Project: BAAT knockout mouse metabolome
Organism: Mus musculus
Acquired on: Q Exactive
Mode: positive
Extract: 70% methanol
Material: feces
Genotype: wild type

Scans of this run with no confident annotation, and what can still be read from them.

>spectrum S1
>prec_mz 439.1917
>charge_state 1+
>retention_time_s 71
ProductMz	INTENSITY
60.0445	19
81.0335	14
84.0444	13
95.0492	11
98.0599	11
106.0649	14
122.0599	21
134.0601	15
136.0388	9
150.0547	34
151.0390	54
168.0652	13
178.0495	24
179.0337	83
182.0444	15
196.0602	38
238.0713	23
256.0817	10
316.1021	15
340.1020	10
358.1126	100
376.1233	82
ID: C17H31N2O11+; most likely C17H27NO11 as [M+NH4]+. No structure assigned. (p = 0.89).
Assigned peaks: 60.0445 = C2H6NO+; 81.0335 = C5H5O+; 84.0444 = C4H6NO+; 95.0492 = C6H7O+; 98.0599 = C5H8NO+; 106.0649 = C7H8N+; 122.0599 = C7H8NO+; 134.0601 = C8H8NO+; 136.0388 = C7H6NO2+; 150.0547 = C8H8NO2+; 151.0390 = C8H7O3+; 168.0652 = C8H10NO3+; 178.0495 = C9H8NO3+; 179.0337 = C9H7O4+; 182.0444 = C8H8NO4+; 196.0602 = C9H10NO4+; 238.0713 = C11H12NO5+; 340.1020 = C15H18NO8+ (C2H13NO3 lost); 358.1126 = C15H20NO9+ (C2H11NO2 lost); 376.1233 = C15H22NO10+ (C2H9NO lost)

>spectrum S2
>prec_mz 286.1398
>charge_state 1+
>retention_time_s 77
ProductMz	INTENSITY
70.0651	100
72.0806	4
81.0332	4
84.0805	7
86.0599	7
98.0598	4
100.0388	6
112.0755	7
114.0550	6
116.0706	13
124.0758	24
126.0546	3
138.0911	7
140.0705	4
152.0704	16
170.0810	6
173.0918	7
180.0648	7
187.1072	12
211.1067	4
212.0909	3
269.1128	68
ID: Best ion formula, uncertain: C12H20N3O5+. (p = 0.67).
Assigned peaks: 70.0651 = C4H8N+; 84.0805 = C5H10N+; 86.0599 = C4H8NO+; 100.0388 = C4H6NO2+; 112.0755 = C6H10NO+; 114.0550 = C5H8NO2+; 116.0706 = C5H10NO2+; 124.0758 = C7H10NO+; 138.0911 = C8H12NO+; 140.0705 = C7H10NO2+; 152.0704 = C8H10NO2+; 170.0810 = C8H12NO3+; 173.0918 = C7H13N2O3+; 180.0648 = C9H10NO3+; 187.1072 = C8H15N2O3+ (C4H5NO2 lost); 211.1067 = C10H15N2O3+ (C2H5NO2 lost); 269.1128 = C12H17N2O5+ (NH3 lost)

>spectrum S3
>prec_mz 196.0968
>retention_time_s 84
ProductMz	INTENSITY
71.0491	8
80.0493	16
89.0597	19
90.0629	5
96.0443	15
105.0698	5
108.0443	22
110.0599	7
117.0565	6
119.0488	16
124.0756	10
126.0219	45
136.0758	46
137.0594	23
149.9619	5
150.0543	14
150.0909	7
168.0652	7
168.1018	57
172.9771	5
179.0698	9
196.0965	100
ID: Best ion formula, uncertain: C10H14NO3+. (p = 0.79).
Assigned peaks: 71.0491 = C4H7O+; 80.0493 = C5H6N+; 89.0597 = C4H9O2+; 96.0443 = C5H6NO+; 105.0698 = C8H9+ (C2H5NO3 lost); 108.0443 = C6H6NO+ (C4H8O2 lost); 110.0599 = C6H8NO+ (C4H6O2 lost); 117.0565 = C8H7N+•; 119.0488 = C8H7O+ (C2H7NO2 lost); 124.0756 = C7H10NO+ (C3H4O2 lost); 136.0758 = C8H10NO+ (C2H4O2 lost); 137.0594 = C8H9O2+ (C2H5NO lost); 150.0543 = C8H8NO2+ (C2H6O lost); 150.0909 = C9H12NO+ (CH2O2 lost); 168.0652 = C8H10NO3+ (C2H4 lost); 168.1018 = C9H14NO2+ (CO lost); 179.0698 = C10H11O3+ (NH3 lost); 196.0965 = C10H14NO3+ precursor

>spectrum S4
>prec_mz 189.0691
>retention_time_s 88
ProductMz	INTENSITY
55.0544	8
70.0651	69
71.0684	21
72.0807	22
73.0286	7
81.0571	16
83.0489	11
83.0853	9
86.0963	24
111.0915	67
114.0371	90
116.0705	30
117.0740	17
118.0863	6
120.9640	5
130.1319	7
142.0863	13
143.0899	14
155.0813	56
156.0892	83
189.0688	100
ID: Best ion formula, uncertain: C7H13N2O2S+. (p = 0.75).
Assigned peaks: 55.0544 = C4H7+; 70.0651 = C4H8N+; 72.0807 = C4H10N+; 73.0286 = C3H5O2+; 83.0489 = C5H7O+; 83.0853 = C6H11+; 86.0963 = C5H12N+; 111.0915 = C6H11N2+ (CH2O2S lost); 114.0371 = C5H8NS+ (C2H5NO2 lost); 116.0705 = C5H10NO2+ (C2H3NS lost); 117.0740 = C6H13S+ (CN2O2 lost); 118.0863 = C5H12NO2+ (C2HNS lost); 142.0863 = C7H12NO2+ (HNS lost); 155.0813 = C7H11N2O2+ (H2S lost); 189.0688 = C7H13N2O2S+ precursor

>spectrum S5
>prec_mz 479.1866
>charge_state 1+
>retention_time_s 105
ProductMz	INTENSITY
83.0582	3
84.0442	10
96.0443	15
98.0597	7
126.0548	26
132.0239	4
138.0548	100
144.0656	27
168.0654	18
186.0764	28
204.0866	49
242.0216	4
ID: [M+H-H2O]+ of C19H32N2O13; probably (NAG)(NAM)-None, CC(=O)NC1C(OC2C(CO)OC(O)C(NC(C)=O)C2OC(C)C(=O)O)OC(CO)C(O)C1O or a near isomer. (p = 0.82).
Candidates, with the chance of each: (NAG)(NAM)-None, CC(=O)NC1C(OC2C(CO)OC(O)C(NC(C)=O)C2OC(C)C(=O)O)OC(CO)C(O)C1O as [M+H-H2O]+, p=0.48; (NAG)(anNAM)-None, CC(=O)NC1C(OC2C3COC(O3)C(NC(C)=O)C2OC(C)C(=O)O)OC(CO)C(O)C1O as [M+H]+, p=0.07; beta-MurNAc-(1->4)-GlcpNAc, CC(=O)NC1C(O)OC(CO)C(OC2OC(CO)C(O)C(OC(C)C(=O)O)C2NC(C)=O)C1O as [M+H-H2O]+, p=0.07; CC(=O)NC1C(OC(=O)C(C)OC2C(O)C(CO)OC(O)C2NC(C)=O)OC(CO)C(O)C1O as [M+H-H2O]+, p=0.03; something else, p=0.35
Assigned peaks: 84.0442 = C4H6NO+; 96.0443 = C5H6NO+; 98.0597 = C5H8NO+; 126.0548 = C6H8NO2+; 138.0548 = C7H8NO2+; 144.0656 = C6H10NO3+; 168.0654 = C8H10NO3+; 186.0764 = C8H12NO4+; 204.0866 = C8H14NO5+

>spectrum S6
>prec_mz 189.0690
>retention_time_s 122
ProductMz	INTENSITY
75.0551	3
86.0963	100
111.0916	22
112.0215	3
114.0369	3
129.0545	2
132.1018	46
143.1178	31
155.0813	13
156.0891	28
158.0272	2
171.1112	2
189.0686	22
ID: Precursor loses H2S to 155.0813. Fragments with one fitting formula: 155.0813 C7H11N2O2+, 111.0916 C6H11N2+, 86.0963 C5H12N+. Possible markers: 86.0963 (leucine or isoleucine immonium).

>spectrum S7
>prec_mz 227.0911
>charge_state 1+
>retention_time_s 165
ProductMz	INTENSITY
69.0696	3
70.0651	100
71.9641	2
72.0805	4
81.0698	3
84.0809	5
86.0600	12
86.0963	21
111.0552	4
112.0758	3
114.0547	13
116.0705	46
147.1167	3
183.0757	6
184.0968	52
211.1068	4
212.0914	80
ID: Fragments with one fitting formula: 116.0705 C5H10NO2+, 86.0600 C4H8NO+, 70.0651 C4H8N+. Possible markers: 70.0651 (proline immonium).

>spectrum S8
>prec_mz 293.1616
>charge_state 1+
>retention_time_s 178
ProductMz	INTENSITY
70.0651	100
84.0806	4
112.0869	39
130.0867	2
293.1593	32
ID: Best ion formula, uncertain: C14H21N4O3+. (p = 0.58).
Assigned peaks: 70.0651 = C4H8N+; 84.0806 = C5H10N+; 112.0869 = C5H10N3+; 293.1593 = C14H21N4O3+ precursor

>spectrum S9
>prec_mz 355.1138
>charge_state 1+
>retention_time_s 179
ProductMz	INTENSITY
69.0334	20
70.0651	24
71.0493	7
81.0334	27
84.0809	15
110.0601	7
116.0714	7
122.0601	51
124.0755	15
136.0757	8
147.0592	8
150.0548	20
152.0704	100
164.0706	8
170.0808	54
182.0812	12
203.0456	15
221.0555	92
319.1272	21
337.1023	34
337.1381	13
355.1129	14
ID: Best ion formula, uncertain: C15H19N2O8+. (p = 0.50).
Assigned peaks: 69.0334 = C4H5O+; 70.0651 = C4H8N+; 71.0493 = C4H7O+; 81.0334 = C5H5O+; 84.0809 = C5H10N+; 110.0601 = C6H8NO+; 116.0714 = C5H10NO2+; 122.0601 = C7H8NO+; 124.0755 = C7H10NO+; 136.0757 = C8H10NO+; 150.0548 = C8H8NO2+; 152.0704 = C8H10NO2+; 164.0706 = C9H10NO2+; 170.0808 = C8H12NO3+; 182.0812 = C9H12NO3+; 203.0456 = C10H7N2O3+; 221.0555 = C10H9N2O4+; 337.1023 = C15H17N2O7+ (H2O lost); 355.1129 = C15H19N2O8+ precursor

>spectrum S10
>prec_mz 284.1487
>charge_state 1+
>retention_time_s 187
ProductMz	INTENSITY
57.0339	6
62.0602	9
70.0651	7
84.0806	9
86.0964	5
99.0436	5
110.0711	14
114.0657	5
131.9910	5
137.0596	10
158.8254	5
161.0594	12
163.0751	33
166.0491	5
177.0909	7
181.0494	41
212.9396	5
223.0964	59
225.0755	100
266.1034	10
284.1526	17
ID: Best ion formula, uncertain: C14H22NO5+. This ion alone may not settle the call. (p = 0.79).
Assigned peaks: 57.0339 = C3H5O+; 62.0602 = C2H8NO+; 70.0651 = C4H8N+; 84.0806 = C5H10N+; 86.0964 = C5H12N+; 99.0436 = C5H7O2+; 137.0596 = C8H9O2+; 163.0751 = C10H11O2+; 166.0491 = C8H8NO3+; 177.0909 = C11H13O2+; 181.0494 = C9H9O4+; 223.0964 = C12H15O4+ (C2H7NO lost); 225.0755 = C11H13O5+ (C3H9N lost)

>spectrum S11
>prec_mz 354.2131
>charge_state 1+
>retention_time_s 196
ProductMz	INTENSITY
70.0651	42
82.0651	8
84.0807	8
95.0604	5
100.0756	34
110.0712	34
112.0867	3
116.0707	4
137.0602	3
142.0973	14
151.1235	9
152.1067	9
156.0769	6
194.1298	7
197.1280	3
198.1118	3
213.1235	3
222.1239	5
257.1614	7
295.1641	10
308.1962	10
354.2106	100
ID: Fragments with one fitting formula: 156.0769 C6H10N3O2+, 152.1067 C9H14NO+, 142.0973 C6H12N3O+, 137.0602 C8H9O2+, 116.0707 C5H10NO2+, 112.0867 C5H10N3+, 110.0712 C5H8N3+, 100.0756 C5H10NO+, 95.0604 C5H7N2+, 84.0807 C5H10N+, 82.0651 C5H8N+, 70.0651 C4H8N+. Possible markers: 110.0712 (histidine immonium), 84.0807 (lysine or pipecolate immonium), 70.0651 (proline immonium). Ranked ion formulas (unconfirmed): C16H28N5O4+ 0.43.

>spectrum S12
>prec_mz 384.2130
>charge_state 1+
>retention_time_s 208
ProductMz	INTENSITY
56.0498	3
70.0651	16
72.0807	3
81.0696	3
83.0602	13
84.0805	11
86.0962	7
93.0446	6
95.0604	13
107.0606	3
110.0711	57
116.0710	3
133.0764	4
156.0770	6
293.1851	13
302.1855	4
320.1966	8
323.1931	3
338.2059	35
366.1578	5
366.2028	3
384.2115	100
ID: C18H30N3O6+; most likely C18H29N3O6 as [M+H]+. No structure assigned. (p = 0.78).
Candidates for C18H29N3O6 [M+H]+, with the chance of each: O=C(O)CCCCCCCCCC(O)C(=O)NC(Cc1cnc[nH]1)C(=O)O (in silico), p=0.12; O=C(CCCCCCCC(=O)OCCCO)NC(Cc1c[nH]cn1)C(=O)O (in silico), p=0.03; something else, p=0.85
Assigned peaks: 56.0498 = C3H6N+; 70.0651 = C4H8N+; 72.0807 = C4H10N+; 81.0696 = C6H9+; 83.0602 = C4H7N2+; 84.0805 = C5H10N+; 86.0962 = C5H12N+; 93.0446 = C5H5N2+; 95.0604 = C5H7N2+; 107.0606 = C6H7N2+; 110.0711 = C5H8N3+; 116.0710 = C5H10NO2+; 133.0764 = C8H9N2+; 156.0770 = C6H10N3O2+; 293.1851 = C16H25N2O3+ (C2H5NO3 lost); 302.1855 = C17H24N3O2+ (CH6O4 lost); 320.1966 = C17H26N3O3+ (CH2O2 + H2O lost); 338.2059 = C17H28N3O4+ (CH2O2 lost); 366.2028 = C18H28N3O5+ (H2O lost); 384.2115 = C18H30N3O6+ precursor

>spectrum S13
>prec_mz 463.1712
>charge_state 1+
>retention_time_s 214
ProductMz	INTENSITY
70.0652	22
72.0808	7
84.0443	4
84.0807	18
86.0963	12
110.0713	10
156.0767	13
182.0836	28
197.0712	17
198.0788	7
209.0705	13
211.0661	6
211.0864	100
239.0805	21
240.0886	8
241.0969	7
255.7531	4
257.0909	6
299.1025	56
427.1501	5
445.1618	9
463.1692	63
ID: Fragments with one fitting formula: 156.0767 C6H10N3O2+, 110.0713 C5H8N3+, 86.0963 C5H12N+, 84.0807 C5H10N+, 72.0808 C4H10N+, 70.0652 C4H8N+. Possible markers: 84.0807 (lysine or pipecolate immonium), 70.0652 (proline immonium). Ranked ion formulas (unconfirmed): C23H23N6O5+ 0.39.

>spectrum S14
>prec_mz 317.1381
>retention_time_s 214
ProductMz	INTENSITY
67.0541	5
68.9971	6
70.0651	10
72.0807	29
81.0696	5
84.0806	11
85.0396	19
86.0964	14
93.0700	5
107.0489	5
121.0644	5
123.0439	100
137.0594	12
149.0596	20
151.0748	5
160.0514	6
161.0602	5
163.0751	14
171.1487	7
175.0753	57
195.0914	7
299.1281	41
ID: Precursor loses H2O to 299.1281. Fragments with one fitting formula: 171.1487 C9H19N2O+, 123.0439 C7H7O2+, 86.0964 C5H12N+, 85.0396 C3H5N2O+, 84.0806 C5H10N+, 81.0696 C6H9+, 72.0807 C4H10N+, 70.0651 C4H8N+, 67.0541 C5H7+.

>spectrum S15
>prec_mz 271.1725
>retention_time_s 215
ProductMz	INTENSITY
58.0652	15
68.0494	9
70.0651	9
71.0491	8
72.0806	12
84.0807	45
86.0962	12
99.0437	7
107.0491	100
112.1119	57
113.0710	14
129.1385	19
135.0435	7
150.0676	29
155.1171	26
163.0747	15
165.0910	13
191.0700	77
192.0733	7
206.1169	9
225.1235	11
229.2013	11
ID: Fragments with one fitting formula: 129.1385 C7H17N2+, 112.1119 C7H14N+, 99.0437 C5H7O2+, 86.0962 C5H12N+, 84.0807 C5H10N+, 72.0806 C4H10N+, 71.0491 C4H7O+, 70.0651 C4H8N+, 68.0494 C4H6N+, 58.0652 C3H8N+. Possible markers: 84.0807 (lysine or pipecolate immonium).
